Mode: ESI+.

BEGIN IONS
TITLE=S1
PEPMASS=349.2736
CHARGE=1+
69.0703 4 C5H9+
71.0859 3
81.0701 4 C6H9+
93.0700 2
95.0856 5 C7H11+
107.0855 3
109.0649 4 C7H9O+
109.1013 3
119.0856 2
121.1013 3
123.0805 22 C8H11O+
133.1012 2
179.1432 79 C12H19O+
180.1465 9
193.1589 2
293.2107 13 C18H29O3+ loss of C4H8
294.2141 3
331.2630 5 C22H35O2+ loss of H2O
349.2741 100 C22H37O3+ (precursor)
END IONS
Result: [M+H]+ of C22H36O3; a weak lead is 12,15-Epoxy-13,14-dimethyleicosa-10,12,14-trienoic acid, CCCCCc1oc(C=CCCCCCCCCC(=O)O)c(C)c1C or something close to it. Confidence 0.53. Eluted at 324 s.
Chance of each structure for C22H36O3 [M+H]+: 0.53 12,15-Epoxy-13,14-dimethyleicosa-10,12,14-trienoic acid, CCCCCc1oc(C=CCCCCCCCCC(=O)O)c(C)c1C | 0.47 none of these

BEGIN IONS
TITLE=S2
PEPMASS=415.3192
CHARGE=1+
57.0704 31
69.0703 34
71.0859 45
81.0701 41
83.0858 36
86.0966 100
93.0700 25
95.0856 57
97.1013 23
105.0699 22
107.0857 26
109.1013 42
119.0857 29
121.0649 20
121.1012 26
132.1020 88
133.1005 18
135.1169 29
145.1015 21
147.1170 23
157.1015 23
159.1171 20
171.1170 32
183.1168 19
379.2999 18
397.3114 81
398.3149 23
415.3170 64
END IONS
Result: Neutral losses: 2 H2O to 379.2999. Low-mass fragments fit 171.1170 C13H15+, 159.1171 C12H15+, 157.1015 C12H13+, 147.1170 C11H15+, 145.1015 C11H13+, 135.1169 C10H15+, 121.1012 C9H13+, 119.0857 C9H11+, 109.1013 C8H13+, 107.0857 C8H11+, 105.0699 C8H9+, 97.1013 C7H13+, 95.0856 C7H11+, 93.0700 C7H9+, 86.0966 C5H12N+, 83.0858 C6H11+, 81.0701 C6H9+, 71.0859 C5H11+, 69.0703 C5H9+, 57.0704 C4H9+. Commonly read as 86.0966 (leucine or isoleucine immonium), though other structures fit. Eluted at 326 s.

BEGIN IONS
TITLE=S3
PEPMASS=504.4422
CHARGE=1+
59.0497 27 C3H7O+
59.0609 27
69.0703 50 C5H9+
81.0701 100 C6H9+
83.0857 18 C6H11+
93.0700 69 C7H9+
95.0856 87 C7H11+
105.0701 34 C8H9+
107.0857 71 C8H11+
109.1013 85 C8H13+
119.0857 44 C9H11+
121.1013 57 C9H13+
123.1169 52 C9H15+
133.1013 36 C10H13+
135.1170 58 C10H15+
137.1325 19 C10H17+
145.1013 28 C11H13+
147.1171 46 C11H15+
149.1329 33 C11H17+
151.1117 21 C10H15O+
159.1171 32 C12H15+
161.1327 33 C12H17+
163.1482 19 C12H19+
173.1328 28 C13H17+
175.1484 29 C13H19+
187.1480 19 C14H19+
189.1638 20 C14H21+
201.1637 20 C15H21+
END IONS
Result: Likely formula C32H54O3 ([M+NH4]+, ion C32H58NO3+). Confidence 0.80. Eluted at 330 s.

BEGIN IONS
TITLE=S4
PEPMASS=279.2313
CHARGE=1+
55.0548 9 C4H7+
57.0705 26 C4H9+
67.0546 65 C5H7+
69.0703 13 C5H9+
71.0858 4
79.0545 4
81.0701 84 C6H9+
82.0733 4
83.0857 10 C6H11+
93.0700 8 C7H9+
95.0856 85 C7H11+
96.0890 4
97.1012 8 C7H13+
107.0857 8 C8H11+
109.1013 72 C8H13+
110.1051 7
119.0857 4
121.1013 13 C9H13+
123.1168 42 C9H15+
133.1014 8 C10H13+
135.1174 4
137.1329 13 C10H17+
147.1170 4
149.0236 100
149.1327 3
150.0268 8
159.1174 4
279.2313 43 C18H31O2+ (precursor)
END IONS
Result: Ion formula C18H31O2+; adduct and structure open. Class: Fatty Acyls. Confidence 1.00. Eluted at 334 s.

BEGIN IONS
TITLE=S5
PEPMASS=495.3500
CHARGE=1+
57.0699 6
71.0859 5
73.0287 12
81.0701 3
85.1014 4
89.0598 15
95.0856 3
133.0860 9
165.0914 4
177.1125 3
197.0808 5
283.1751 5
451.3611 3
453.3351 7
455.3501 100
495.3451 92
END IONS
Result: Low-mass fragments fit 89.0598 C4H9O2+, 73.0287 C3H5O2+, 71.0859 C5H11+, 57.0699 C4H9+. Commonly read as 89.0598 (polyethylene glycol unit), though other structures fit. Candidate ion formulas, none certain: C32H47O4+ (score 0.15, explains 86%). Eluted at 336 s.

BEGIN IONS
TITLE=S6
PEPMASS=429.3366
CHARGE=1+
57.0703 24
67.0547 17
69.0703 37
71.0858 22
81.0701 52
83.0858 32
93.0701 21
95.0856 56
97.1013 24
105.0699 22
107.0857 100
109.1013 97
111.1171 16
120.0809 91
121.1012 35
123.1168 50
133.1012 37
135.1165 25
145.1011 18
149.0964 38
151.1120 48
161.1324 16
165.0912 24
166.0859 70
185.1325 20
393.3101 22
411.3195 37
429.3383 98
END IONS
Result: Low-mass fragments fit 161.1324 C12H17+, 145.1011 C11H13+, 135.1165 C10H15+, 133.1012 C10H13+, 123.1168 C9H15+, 121.1012 C9H13+, 120.0809 C8H10N+, 111.1171 C8H15+, 109.1013 C8H13+, 107.0857 C8H11+, 105.0699 C8H9+, 97.1013 C7H13+, 95.0856 C7H11+, 93.0701 C7H9+, 83.0858 C6H11+, 81.0701 C6H9+, 71.0858 C5H11+, 69.0703 C5H9+, 67.0547 C5H7+, 57.0703 C4H9+. Commonly read as 120.0809 (phenylalanine immonium), though other structures fit. Eluted at 338 s.

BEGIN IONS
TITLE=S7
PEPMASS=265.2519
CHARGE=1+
55.0548 5 C4H7+
57.0704 7 C4H9+
59.0496 21 C3H7O+
67.0547 6 C5H7+
69.0703 18 C5H9+
71.0860 4 C5H11+
81.0701 14 C6H9+
83.0855 16 C6H11+
87.0442 100
93.0699 4
95.0855 25 C7H11+
97.1010 13 C7H13+
106.0381 3
107.0856 12 C8H11+
109.1013 12 C8H13+
111.1167 6 C8H15+
116.9544 3
121.1011 17 C9H13+
123.1170 12 C9H15+
128.0856 3
135.1167 17 C10H15+
149.1324 13 C11H17+
165.1641 4
167.1059 3
247.2422 27 C18H31+ loss of H2O
248.2463 4
265.2520 45 C18H33O+ (precursor)
END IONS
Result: Tentative composition C18H33O+. Confidence 0.52. Eluted at 341 s.

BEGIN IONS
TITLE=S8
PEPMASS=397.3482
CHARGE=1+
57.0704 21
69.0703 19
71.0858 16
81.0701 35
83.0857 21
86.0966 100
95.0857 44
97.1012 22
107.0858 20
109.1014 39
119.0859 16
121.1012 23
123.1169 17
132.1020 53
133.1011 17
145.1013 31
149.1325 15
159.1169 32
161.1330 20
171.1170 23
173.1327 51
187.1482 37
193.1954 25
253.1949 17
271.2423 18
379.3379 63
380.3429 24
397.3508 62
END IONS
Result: Neutral losses: H2O to 379.3379. Low-mass fragments fit 173.1327 C13H17+, 171.1170 C13H15+, 161.1330 C12H17+, 159.1169 C12H15+, 149.1325 C11H17+, 145.1013 C11H13+, 133.1011 C10H13+, 123.1169 C9H15+, 121.1012 C9H13+, 119.0859 C9H11+, 109.1014 C8H13+, 107.0858 C8H11+, 97.1012 C7H13+, 95.0857 C7H11+, 86.0966 C5H12N+, 83.0857 C6H11+, 81.0701 C6H9+, 71.0858 C5H11+, 69.0703 C5H9+, 57.0704 C4H9+. Commonly read as 86.0966 (leucine or isoleucine immonium), though other structures fit. Eluted at 344 s.

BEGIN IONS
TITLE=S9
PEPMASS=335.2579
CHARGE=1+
69.0704 6 C5H9+
81.0701 10 C6H9+
85.1013 7 C6H13+
89.0599 7
95.0855 9 C7H11+
101.8876 6
109.1013 11 C8H13+
123.0808 15 C8H11O+
137.0955 6 C9H13O+
147.9006 7
151.0972 9
179.1434 37 C12H19O+
199.9943 7
221.9853 7
279.1963 8 C17H27O3+ loss of C4H8
303.2314 9 C20H31O2+ loss of CH4O
335.2595 100 C21H35O3+ (precursor)
END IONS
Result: Likely formula C21H34O3 ([M+H]+, ion C21H35O3+). Confidence 0.73. Eluted at 346 s.

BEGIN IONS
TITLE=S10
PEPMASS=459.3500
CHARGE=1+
69.0703 15 C5H9+
81.0702 16 C6H9+
83.0857 8 C6H11+
93.0699 7 C7H9+
95.0856 16 C7H11+
97.1014 7 C7H13+
107.0857 9 C8H11+
109.1013 20 C8H13+
119.0857 20 C9H11+
121.1013 10 C9H13+
123.1169 11 C9H15+
133.1012 6 C10H13+
135.1168 9 C10H15+
149.0964 11 C10H13O+
149.1332 6 C11H17+
163.1116 5 C11H15O+
164.0837 8
165.0912 100 C10H13O2+
166.0941 7
177.0913 8 C11H13O2+
191.1066 8 C12H15O2+
203.1068 5 C13H15O2+
205.1226 14 C13H17O2+
395.3309 16 C28H43O+ loss of CH2O2 + H2O
396.3354 8
414.3485 7
441.3364 11 C29H45O3+ loss of H2O
442.3422 8
END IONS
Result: Likely formula C29H46O4 ([M+H]+, ion C29H47O4+). Class: Prenol lipids. Confidence 0.78. Eluted at 348 s.
Chance of each structure for C29H46O4 [M+H]+: 0.09 CC(=CCCC(C)CCCC(C)CCCC1(C)CCc2c(C)c(O)c(C)c(C)c2O1)C(=O)O (in silico) | 0.07 Cc1c(C)c2c(c(C=O)c1O)CCC(C)(C(=O)CCC(C)CCCC(C)CCCC(C)C)O2 | 0.04 Cc1c(C)c2c(c(C)c1OCCCCC(=O)O)CCC(C)(C=CCC(C)CCCC(C)C)O2 | 0.80 none of these

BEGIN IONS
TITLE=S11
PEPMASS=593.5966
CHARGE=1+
309.3262 33 C20H41N2+
310.3093 100 C20H40NO+
311.3135 23
327.3370 24 C20H43N2O+
328.3410 4
593.5980 5 C38H77N2O2+ (precursor)
END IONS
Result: [M+H]+ of C38H76N2O2; probably CCCCCCCCCCCCCCCCCC(=O)NCCNC(=O)CCCCCCCCCCCCCCCCC or a near isomer. Class: Fatty Acyls. Confidence 0.75. Eluted at 351 s.
Chance of each structure for C38H76N2O2 [M+H]+: 0.75 CCCCCCCCCCCCCCCCCC(=O)NCCNC(=O)CCCCCCCCCCCCCCCCC | 0.25 none of these

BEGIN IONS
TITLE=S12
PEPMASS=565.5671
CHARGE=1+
165.0911 4
281.2951 29 C18H37N2+
282.2785 96 C18H36NO+
283.2830 18
299.3057 20 C18H39N2O+
300.3081 4
309.3257 29 C20H41N2+
310.3095 100 C20H40NO+
311.3140 18
327.3364 22 C20H43N2O+
565.5692 13 C36H73N2O2+ (precursor)
END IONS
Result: [M+H]+ of C36H72N2O2; probably N-[2-(hexadecanoylamino)ethyl]octadecanamide, CCCCCCCCCCCCCCCCCC(=O)NCCNC(=O)CCCCCCCCCCCCCCC or a near isomer. Class: Fatty Acyls. Confidence 0.73. Eluted at 353 s.
Chance of each structure for C36H72N2O2 [M+H]+: 0.73 N-[2-(hexadecanoylamino)ethyl]octadecanamide, CCCCCCCCCCCCCCCCCC(=O)NCCNC(=O)CCCCCCCCCCCCCCC | 0.27 none of these

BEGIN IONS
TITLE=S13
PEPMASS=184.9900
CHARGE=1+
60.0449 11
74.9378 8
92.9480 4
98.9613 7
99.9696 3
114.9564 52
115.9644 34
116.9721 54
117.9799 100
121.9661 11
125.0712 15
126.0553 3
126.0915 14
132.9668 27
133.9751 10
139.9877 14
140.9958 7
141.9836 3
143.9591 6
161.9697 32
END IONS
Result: Likely inorganic or metal-containing ion. Confidence 0.80. Eluted at 354 s.

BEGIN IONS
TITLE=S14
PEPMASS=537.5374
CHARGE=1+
167.0554 6
281.2950 42 C18H37N2+
282.2783 100 C18H36NO+
283.2824 17
299.0598 10
299.3048 24 C18H39N2O+
300.0606 6
END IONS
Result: [M+H]+ of C34H68N2O2; probably N-[2-(hexadecanoylamino)ethyl]hexadecanamide, CCCCCCCCCCCCCCCC(=O)NCCNC(=O)CCCCCCCCCCCCCCC or a near isomer. Class: Fatty Acyls. Confidence 0.72. Eluted at 360 s.
Chance of each structure for C34H68N2O2 [M+H]+: 0.72 N-[2-(hexadecanoylamino)ethyl]hexadecanamide, CCCCCCCCCCCCCCCC(=O)NCCNC(=O)CCCCCCCCCCCCCCC | 0.04 2-hexyl-N-[2-(2-hexyldecanoylamino)ethyl]decanamide, CCCCCCCCC(CCCCCC)C(=O)NCCNC(=O)C(CCCCCC)CCCCCCCC | 0.24 none of these

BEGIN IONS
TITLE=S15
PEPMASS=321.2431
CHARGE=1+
56.9917 3
57.0704 5 C4H9+
123.0805 20 C8H11O+
163.9042 5
179.1432 53 C12H19O+
321.2422 100 C20H33O3+ (precursor)
END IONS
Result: Likely formula C20H32O3 ([M+H]+, ion C20H33O3+). Confidence 0.81. Eluted at 361 s.
Chance of each structure for C20H32O3 [M+H]+: 0.41 butyl (2,3,4-tripropylphenyl) carbonate, CCCCOC(=O)Oc1ccc(CCC)c(CCC)c1CCC | 0.08 heptyl (2,3,4-triethylphenyl) carbonate, CCCCCCCOC(=O)Oc1ccc(CC)c(CC)c1CC | 0.07 (4-heptyl-2,3-dipropylphenyl) hydrogen carbonate, CCCCCCCc1ccc(OC(=O)O)c(CCC)c1CCC | 0.44 none of these

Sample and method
Source: Rattus norvegicus
MS platform: Q Exactive
Preparation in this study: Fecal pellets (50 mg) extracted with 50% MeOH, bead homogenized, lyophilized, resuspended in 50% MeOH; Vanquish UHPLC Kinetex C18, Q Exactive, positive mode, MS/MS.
Run details: material: feces
Data set: ONR RatStudy
Keywords: Sleep Deprivation
